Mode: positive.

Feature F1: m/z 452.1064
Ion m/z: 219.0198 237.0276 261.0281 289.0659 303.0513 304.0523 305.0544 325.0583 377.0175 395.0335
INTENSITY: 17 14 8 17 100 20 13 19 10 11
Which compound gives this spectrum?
Formula candidates: C15H23N3O11P+, score 0.20. Observed at 3.7 min.

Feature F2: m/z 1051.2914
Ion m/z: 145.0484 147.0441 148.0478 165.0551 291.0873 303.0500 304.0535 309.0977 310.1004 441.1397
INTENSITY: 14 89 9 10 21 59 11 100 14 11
ion: - [C9H7O2+] - [C9H9O3+] [C15H15O6+] [C15H11O7+] - [C15H17O7+] - [C20H25O11+]
Which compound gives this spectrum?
C47H55O27+; most likely C47H54O27 as [M+H]+. No structure assigned. Observed at 4.4 min.
Chance of each structure for C47H54O27 [M+H]+: Camelliquercetiside A, CC1OC(OCC2OC(Oc3c(-c4ccc(O)c(O)c4)oc4cc(O)cc(O)c4c3=O)C(OC(=O)C=Cc3ccc(O)cc3)C(OC3OCC(O)C(O)C3O)C2O)C(O)C(OC2OC(CO)C(O)C(O)C2O)C1O 11% | something else 89%

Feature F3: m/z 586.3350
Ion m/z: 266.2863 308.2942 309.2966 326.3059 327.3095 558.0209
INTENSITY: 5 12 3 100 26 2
ion: - [C20H38NO+] - [C20H40NO2+] - -
What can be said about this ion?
Tentatively the lipid PI-Cer 20:0;O2 (C26H52NO11P, [M+H]+). Observed at 6.4 min.

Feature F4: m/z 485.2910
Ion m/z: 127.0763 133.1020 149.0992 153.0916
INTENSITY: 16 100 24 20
ion: [C7H11O2+] [C10H13+] - [C9H13O2+]
Identity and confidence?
[M+H]+ of C29H40O6, probably CCCc1ccc(C2OC(C(O)CO)C3OC(c4ccc(CCC)cc4)OC(CCC)C3O2)cc1. Observed at 8.2 min.
Chance of each structure for C29H40O6 [M+H]+: CCCc1ccc(C2OC(C(O)CO)C3OC(c4ccc(CCC)cc4)OC(CCC)C3O2)cc1 87% | something else 13%

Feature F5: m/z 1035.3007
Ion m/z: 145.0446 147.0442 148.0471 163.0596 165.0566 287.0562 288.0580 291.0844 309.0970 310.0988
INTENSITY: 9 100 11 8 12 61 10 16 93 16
ion: - [C9H7O2+] - [C6H11O5+] - [C15H11O6+] - - [C15H17O7+] -
Best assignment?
Tentatively CC1OC(OCC2OC(Oc3c(-c4ccc(O)cc4)oc4cc(O)cc(O)c4c3=O)C(OC(=O)C=Cc3ccc(O)cc3)C(OC3OCC(O)C(O)C3O)C2O)C(O)C(OC2OC(CO)C(O)C(O)C2O)C1O or a related isomer (C47H54O26, [M+H]+). Observed at 4.5 min.
Chance of each structure for C47H54O26 [M+H]+: CC1OC(OCC2OC(Oc3c(-c4ccc(O)cc4)oc4cc(O)cc(O)c4c3=O)C(OC(=O)C=Cc3ccc(O)cc3)C(OC3OCC(O)C(O)C3O)C2O)C(O)C(OC2OC(CO)C(O)C(O)C2O)C1O 40% | CC1OC(OCC2OC(Oc3c(-c4ccc(O)cc4)oc4cc(O)cc(O)c4c3=O)C(OC(=O)C=Cc3ccc(O)cc3)C(OC3OC(CO)C(O)C(O)C3O)C2O)C(O)C(OC2OCC(O)C(O)C2O)C1O (in silico) 4% | something else 56%

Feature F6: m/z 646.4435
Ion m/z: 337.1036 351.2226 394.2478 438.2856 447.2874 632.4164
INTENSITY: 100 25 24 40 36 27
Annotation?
Formula candidates: C34H65NO8P+, score 0.26. Observed at 11.5 min.

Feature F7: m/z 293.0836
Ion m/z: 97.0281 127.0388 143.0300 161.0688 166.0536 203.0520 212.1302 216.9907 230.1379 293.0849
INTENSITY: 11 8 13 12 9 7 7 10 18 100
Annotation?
Ion formula probably C9H18NaO9+. Another ion of the same compound would help confirm this. Observed at 0.3 min.

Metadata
Source given for the study: food metagenome
Mass spectrometer: maXis
Study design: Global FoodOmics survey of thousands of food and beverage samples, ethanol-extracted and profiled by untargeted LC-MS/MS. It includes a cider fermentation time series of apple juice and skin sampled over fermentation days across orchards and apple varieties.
Material: beverage
Extract: ethanol-water
Method: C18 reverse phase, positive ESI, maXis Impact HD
Dataset: GFOP - Food - Plate1-26;28
Keywords: Food, Global FoodOmics, GFOP, Beverage
